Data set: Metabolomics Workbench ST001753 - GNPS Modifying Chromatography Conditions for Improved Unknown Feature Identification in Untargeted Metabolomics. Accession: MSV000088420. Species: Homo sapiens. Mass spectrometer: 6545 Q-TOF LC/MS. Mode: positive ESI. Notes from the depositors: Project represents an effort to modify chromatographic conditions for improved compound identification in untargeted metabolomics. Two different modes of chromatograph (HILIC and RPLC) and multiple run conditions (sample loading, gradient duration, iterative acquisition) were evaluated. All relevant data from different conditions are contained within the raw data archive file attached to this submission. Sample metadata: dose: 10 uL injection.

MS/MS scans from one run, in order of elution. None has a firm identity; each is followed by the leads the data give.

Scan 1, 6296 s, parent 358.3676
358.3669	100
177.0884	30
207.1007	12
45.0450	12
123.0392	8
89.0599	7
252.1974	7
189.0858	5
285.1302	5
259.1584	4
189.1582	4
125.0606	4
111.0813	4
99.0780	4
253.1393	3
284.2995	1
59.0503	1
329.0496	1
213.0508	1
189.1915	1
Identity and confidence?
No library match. No confident formula. Low-mass fragments fit 125.0606 C7H9O2+, 111.0813 C7H11O+, 89.0599 C4H9O2+. Possible markers: 89.0599 (polyethylene glycol unit).

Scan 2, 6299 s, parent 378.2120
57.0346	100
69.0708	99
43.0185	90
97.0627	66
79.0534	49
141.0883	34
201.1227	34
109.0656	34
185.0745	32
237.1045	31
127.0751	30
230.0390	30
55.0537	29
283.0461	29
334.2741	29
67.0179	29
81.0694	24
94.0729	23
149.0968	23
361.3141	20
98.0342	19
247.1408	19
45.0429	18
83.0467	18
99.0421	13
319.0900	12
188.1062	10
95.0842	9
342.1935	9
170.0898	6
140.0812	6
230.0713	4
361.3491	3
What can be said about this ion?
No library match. No confident formula. Low-mass fragments fit 149.0968 C10H13O+, 109.0656 C7H9O+, 98.0342 C3H4N3O+, 81.0694 C6H9+, 69.0708 C5H9+, 57.0346 C3H5O+, 55.0537 C4H7+, 43.0185 C2H3O+.

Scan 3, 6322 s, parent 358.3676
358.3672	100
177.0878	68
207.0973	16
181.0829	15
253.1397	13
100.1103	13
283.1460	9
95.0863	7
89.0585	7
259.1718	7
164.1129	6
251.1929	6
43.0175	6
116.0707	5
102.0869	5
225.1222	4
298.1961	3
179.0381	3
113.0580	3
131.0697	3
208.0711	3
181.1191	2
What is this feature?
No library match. No confident formula. Low-mass fragments fit 116.0707 C5H10NO2+, 95.0863 C7H11+, 89.0585 C4H9O2+, 43.0175 C2H3O+.

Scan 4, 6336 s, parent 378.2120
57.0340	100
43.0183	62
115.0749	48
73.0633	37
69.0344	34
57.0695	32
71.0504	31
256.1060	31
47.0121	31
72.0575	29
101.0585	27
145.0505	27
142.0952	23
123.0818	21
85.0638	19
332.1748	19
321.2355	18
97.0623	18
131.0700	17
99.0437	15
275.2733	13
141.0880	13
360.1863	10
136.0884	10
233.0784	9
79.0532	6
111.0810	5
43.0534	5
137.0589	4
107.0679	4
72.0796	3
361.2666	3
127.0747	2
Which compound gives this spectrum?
Tentative composition C17H32NO8+. The call may need more than this one scan. Estimated probability 0.65.
Structure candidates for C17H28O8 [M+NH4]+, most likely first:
- C(OCC(COCC1CO1)(COCC1CO1)COCC1CO1)C1CO1, p=17%
- none of these, p=83%
Fragment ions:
- m/z 43.0183 C2H3O+
- m/z 43.0534 C3H7+
- m/z 47.0121 CH3O2+
- m/z 57.0340 C3H5O+
- m/z 57.0695 C4H9+
- m/z 69.0344 C4H5O+
- m/z 79.0532 C6H7+
- m/z 85.0638 C5H9O+
- m/z 99.0437 C5H7O2+
- m/z 101.0585 C5H9O2+
- m/z 111.0810 C7H11O+
- m/z 115.0749 C6H11O2+
- m/z 131.0700 C6H11O3+
- m/z 137.0589 C8H9O2+
- m/z 145.0505 C6H9O4+

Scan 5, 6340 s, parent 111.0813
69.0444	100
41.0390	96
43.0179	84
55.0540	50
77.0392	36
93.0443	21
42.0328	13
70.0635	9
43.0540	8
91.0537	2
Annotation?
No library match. No confident formula. Neutral losses: C5H8 to 43.0179. Low-mass fragments fit 55.0540 C4H7+, 43.0540 C3H7+, 43.0179 C2H3O+, 41.0390 C3H5+.

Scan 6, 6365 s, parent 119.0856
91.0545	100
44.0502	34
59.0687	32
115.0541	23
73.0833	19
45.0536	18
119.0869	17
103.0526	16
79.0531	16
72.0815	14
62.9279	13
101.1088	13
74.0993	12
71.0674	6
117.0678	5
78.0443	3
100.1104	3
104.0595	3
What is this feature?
Composition C9H11+; not identified further.

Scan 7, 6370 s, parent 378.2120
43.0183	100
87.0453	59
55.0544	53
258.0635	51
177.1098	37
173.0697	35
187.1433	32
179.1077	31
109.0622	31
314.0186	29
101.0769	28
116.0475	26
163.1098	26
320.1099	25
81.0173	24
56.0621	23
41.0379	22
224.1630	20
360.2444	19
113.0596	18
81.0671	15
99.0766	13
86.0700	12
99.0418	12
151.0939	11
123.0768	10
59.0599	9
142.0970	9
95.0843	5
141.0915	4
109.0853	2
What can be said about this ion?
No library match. No confident formula. Low-mass fragments fit 86.0700 C3H8N3+, 59.0599 C2H7N2+, 55.0544 C4H7+, 43.0183 C2H3O+, 41.0379 C3H5+.

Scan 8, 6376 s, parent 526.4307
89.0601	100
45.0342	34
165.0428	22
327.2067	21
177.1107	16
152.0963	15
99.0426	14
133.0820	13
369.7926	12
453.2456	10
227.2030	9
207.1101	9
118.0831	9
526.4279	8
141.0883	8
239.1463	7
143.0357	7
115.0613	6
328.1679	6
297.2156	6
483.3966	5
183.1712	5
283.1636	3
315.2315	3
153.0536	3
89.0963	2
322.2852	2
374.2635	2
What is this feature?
Tentative composition C27H60NO8+. The call may need more than this one scan. Estimated probability 0.69.
Structure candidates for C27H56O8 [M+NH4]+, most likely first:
- CCCCCCCCCCCCCOCCOCCOCCOCCOCCOCCOCCO, p=7%
- CCCCCCCCCCCC(C)OCCOCCOCCOCCOCCOCCOCCO (in silico), p=6%
- CC(C)CCCCCCCCCCOCCOCCOCCOCCOCCOCCOCCO, p=3%
- none of these, p=84%
Fragment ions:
- m/z 45.0342 C2H5O+
- m/z 526.4279 precursor

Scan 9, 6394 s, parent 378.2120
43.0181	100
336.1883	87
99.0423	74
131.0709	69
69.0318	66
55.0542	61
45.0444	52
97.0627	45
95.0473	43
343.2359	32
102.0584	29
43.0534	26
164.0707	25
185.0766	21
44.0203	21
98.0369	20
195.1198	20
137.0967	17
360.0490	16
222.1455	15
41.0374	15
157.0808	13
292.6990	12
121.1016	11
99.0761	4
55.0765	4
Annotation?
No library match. No confident formula. Low-mass fragments fit 137.0967 C9H13O+, 131.0709 C6H11O3+, 121.1016 C9H13+, 55.0542 C4H7+, 43.0534 C3H7+, 43.0181 C2H3O+, 41.0374 C3H5+.

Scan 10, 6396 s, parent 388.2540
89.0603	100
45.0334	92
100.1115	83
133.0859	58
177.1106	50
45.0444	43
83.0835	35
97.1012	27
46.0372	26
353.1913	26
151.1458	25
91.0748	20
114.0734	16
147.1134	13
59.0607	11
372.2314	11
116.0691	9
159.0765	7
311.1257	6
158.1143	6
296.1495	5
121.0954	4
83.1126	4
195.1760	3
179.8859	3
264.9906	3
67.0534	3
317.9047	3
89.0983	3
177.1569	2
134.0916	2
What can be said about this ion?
Tentative composition C16H38NO9+. Estimated probability 0.58.
Fragment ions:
- m/z 45.0334 C2H5O+
- m/z 89.0603 C4H9O2+
- m/z 91.0748 C4H11O2+
- m/z 97.1012 C7H13+
- m/z 133.0859 C6H13O3+
- m/z 177.1106 C8H17O4+

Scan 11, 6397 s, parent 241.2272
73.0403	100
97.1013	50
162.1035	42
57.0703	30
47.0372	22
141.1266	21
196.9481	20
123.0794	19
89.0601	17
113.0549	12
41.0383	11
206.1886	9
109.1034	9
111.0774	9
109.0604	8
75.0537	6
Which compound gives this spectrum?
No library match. No confident formula. Low-mass fragments fit 97.1013 C7H13+, 73.0403 C2H5N2O+, 57.0703 C4H9+, 41.0383 C3H5+.

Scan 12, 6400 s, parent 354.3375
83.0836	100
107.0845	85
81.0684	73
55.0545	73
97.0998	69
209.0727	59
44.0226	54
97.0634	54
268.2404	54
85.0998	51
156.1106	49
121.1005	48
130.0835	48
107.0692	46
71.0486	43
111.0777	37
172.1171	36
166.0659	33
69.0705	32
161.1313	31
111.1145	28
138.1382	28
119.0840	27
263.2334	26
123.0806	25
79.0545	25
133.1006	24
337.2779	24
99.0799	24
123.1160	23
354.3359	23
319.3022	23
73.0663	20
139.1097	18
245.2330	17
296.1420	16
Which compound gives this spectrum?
Tentative composition C22H44NO2+.

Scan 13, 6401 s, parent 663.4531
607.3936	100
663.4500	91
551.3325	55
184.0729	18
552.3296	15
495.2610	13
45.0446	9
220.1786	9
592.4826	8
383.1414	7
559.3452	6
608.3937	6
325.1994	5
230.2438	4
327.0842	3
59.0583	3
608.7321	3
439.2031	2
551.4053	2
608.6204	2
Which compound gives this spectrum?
Tentative composition C42H64O4P+. This scan alone may not settle the call.

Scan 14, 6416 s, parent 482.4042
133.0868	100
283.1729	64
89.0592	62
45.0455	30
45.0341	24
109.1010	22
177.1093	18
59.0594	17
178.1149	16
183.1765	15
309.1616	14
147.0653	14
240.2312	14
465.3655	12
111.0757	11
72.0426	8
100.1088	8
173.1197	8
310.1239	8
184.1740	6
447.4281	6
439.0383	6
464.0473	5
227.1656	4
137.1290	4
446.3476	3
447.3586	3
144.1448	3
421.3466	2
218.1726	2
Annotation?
Tentative composition C25H56NO7+. The call may need more than this one scan. Estimated probability 0.68.
Structure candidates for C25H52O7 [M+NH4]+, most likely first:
- CCCCCCCCCCCCCOCCOCCOCCOCCOCCOCCO, p=16%
- CCCCCCCCCCCC(C)OCCOCCOCCOCCOCCOCCO (in silico), p=3%
- none of these, p=81%
Fragment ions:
- m/z 45.0341 C2H5O+
- m/z 109.1010 C8H13+
- m/z 147.0653 C6H11O4+
- m/z 227.1656 C13H23O3+
- m/z 240.2312 C15H30NO+
- m/z 283.1729 C12H27O7+

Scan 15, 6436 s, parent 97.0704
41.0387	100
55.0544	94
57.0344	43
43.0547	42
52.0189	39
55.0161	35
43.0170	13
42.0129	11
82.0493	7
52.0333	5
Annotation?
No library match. No confident formula.

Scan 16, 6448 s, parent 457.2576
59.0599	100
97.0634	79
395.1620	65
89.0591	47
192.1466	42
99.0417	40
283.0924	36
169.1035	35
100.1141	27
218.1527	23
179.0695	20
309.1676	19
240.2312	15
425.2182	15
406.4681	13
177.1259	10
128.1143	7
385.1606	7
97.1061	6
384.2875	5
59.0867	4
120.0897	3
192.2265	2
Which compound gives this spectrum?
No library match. No confident formula. Low-mass fragments fit 89.0591 C4H9O2+, 59.0599 C2H7N2+. Possible markers: 89.0591 (polyethylene glycol unit).
